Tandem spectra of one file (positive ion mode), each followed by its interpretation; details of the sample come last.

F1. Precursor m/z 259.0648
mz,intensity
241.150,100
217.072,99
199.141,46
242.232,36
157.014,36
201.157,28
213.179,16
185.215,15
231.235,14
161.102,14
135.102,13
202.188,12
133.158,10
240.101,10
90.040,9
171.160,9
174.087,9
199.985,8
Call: Small ions: 157.014 C6H5O5+. RT 5376 s.

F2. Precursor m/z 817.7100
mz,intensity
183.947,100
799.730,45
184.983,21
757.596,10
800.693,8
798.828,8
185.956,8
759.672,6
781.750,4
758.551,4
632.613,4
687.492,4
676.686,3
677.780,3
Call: Tentative composition C47H96N2O6P+. What was isolated is the M+2 isotope of that ion. RT 4905 s.

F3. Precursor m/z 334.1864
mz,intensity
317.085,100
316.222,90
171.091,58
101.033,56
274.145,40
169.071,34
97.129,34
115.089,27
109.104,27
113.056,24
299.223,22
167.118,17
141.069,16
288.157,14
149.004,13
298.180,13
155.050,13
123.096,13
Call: Small ions: 171.091 C11H11N2+, 167.118 C9H15N2O+. RT 5044 s.

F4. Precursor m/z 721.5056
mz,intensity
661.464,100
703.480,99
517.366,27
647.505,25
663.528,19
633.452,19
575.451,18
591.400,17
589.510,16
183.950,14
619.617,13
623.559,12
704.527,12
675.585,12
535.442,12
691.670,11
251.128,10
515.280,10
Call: Mass differences fit C2H2O3 to 647.505, C6H10O4 to 575.451. RT 5362 s.

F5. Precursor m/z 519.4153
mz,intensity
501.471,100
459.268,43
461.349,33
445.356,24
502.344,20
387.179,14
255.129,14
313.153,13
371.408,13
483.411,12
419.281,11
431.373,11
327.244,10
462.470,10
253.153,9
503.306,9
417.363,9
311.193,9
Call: Tentative composition C31H55N2O4+. This scan alone may not settle the call. RT 5216 s.

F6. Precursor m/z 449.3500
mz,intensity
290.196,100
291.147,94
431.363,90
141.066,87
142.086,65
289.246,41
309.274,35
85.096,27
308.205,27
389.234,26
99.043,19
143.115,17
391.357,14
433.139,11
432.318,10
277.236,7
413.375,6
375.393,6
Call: Small ions: 142.086 C7H12NO2+, 141.066 C6H9N2O2+. RT 5203 s.

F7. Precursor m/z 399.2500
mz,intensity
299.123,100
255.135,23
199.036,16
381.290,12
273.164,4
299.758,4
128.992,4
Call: Composition C18H40O7P+; not identified further. This scan alone may not settle the call. RT 4728 s.

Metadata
Species: Mus musculus
Acquired on: LTQ Orbitrap Velos
Method: lipidomics LC-MS/MS positive mode, LTQ Orbitrap Velos
Material: lung
Time: 1 days
Dataset: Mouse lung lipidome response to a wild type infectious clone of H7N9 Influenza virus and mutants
